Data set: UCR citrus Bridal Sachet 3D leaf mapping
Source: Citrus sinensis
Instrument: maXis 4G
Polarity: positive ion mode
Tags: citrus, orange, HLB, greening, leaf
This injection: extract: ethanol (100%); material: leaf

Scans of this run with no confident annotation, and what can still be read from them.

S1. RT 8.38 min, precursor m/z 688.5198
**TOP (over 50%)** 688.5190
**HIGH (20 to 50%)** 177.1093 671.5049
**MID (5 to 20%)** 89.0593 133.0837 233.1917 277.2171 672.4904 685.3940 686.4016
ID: The ion is C34H74NO12+. This scan alone may not settle the call.

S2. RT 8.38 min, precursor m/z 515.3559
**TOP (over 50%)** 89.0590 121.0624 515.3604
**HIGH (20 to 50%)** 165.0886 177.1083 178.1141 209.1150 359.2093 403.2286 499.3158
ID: Best ion formula, uncertain: C28H51O8+. This scan alone may not settle the call. Some main peaks are unassigned, so the spectrum may be mixed.

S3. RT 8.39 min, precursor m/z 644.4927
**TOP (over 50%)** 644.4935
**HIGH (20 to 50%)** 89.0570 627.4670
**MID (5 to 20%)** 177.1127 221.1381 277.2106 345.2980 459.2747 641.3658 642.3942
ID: Likely CCCCCCCCCCCCOCCOCCOCCOCCOCCOCCOCCOCCOCCOCCO or a close isomer (C32H66O11, [M+NH4]+).
Structure candidates for C32H66O11 [M+NH4]+, most likely first: CCCCCCCCCCCCOCCOCCOCCOCCOCCOCCOCCOCCOCCOCCO, p=0.71; something else, p=0.29
Fragment ions: 644.4935: C32H70NO11+ precursor; 627.4670: C32H67O11+ (loss of NH3); 459.2747: C20H43O11+; 345.2980: C20H41O4+; 221.1381: C10H21O5+; 177.1127: C8H17O4+

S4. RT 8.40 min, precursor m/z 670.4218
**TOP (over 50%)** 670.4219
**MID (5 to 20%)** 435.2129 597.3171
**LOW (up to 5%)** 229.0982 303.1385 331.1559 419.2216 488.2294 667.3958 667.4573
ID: Not annotated.

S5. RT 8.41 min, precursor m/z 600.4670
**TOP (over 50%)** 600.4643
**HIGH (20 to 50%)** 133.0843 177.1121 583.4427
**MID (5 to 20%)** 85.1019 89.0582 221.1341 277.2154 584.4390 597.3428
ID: Likely Polidocanol, CCCCCCCCCCCCOCCOCCOCCOCCOCCOCCOCCOCCOCCO or a close isomer (C30H62O10, [M+NH4]+).
Structure candidates for C30H62O10 [M+NH4]+, most likely first: Polidocanol, CCCCCCCCCCCCOCCOCCOCCOCCOCCOCCOCCOCCOCCO, p=0.78; something else, p=0.22
Fragment ions: 600.4643: C30H66NO10+ precursor; 584.4390: C29H62NO10+ (loss of CH4); 583.4427: C30H63O10+ (loss of NH3); 277.2154: C18H29O2+; 177.1121: C8H17O4+; 133.0843: C6H13O3+; 89.0582: C4H9O2+; 85.1019: C6H13+

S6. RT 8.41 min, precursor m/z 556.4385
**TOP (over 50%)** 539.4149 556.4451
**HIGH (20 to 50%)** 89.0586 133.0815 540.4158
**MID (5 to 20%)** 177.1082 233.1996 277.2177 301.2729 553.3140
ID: Best ion formula, uncertain: C28H62NO9+.
Structure candidates for C28H58O9 [M+NH4]+, most likely first: Octaethylene glycol monododecyl ether, CCCCCCCCCCCCOCCOCCOCCOCCOCCOCCOCCOCCO, p=0.47; something else, p=0.53
Fragment ions: 556.4451: C28H62NO9+ precursor; 539.4149: C28H59O9+ (loss of NH3); 301.2729: C18H37O3+; 277.2177: C18H29O2+; 89.0586: C4H9O2+

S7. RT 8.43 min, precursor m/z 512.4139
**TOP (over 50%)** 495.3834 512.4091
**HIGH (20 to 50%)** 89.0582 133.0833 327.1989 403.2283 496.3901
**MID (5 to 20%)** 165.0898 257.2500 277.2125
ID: Best ion formula, uncertain: C26H58NO8+. This scan alone may not settle the call.
Structure candidates for C26H54O8 [M+NH4]+, most likely first: Dodecylheptaglycol, CCCCCCCCCCCCOCCOCCOCCOCCOCCOCCOCCO, p=0.24; something else, p=0.76
Fragment ions: 512.4091: C26H58NO8+ precursor; 495.3834: C26H55O8+ (loss of NH3); 327.1989: C14H31O8+; 277.2125: C18H29O2+; 165.0898: C10H13O2+; 89.0582: C4H9O2+

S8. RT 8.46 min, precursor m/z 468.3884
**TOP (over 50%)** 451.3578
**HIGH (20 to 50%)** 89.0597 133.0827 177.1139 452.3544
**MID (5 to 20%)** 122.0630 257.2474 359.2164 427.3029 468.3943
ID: Best ion formula, uncertain: C24H54NO7+. This scan alone may not settle the call.
Fragment ions: 452.3544: C23H50NO7+ (loss of CH4); 451.3578: C24H51O7+ (loss of NH3); 257.2474: C16H33O2+
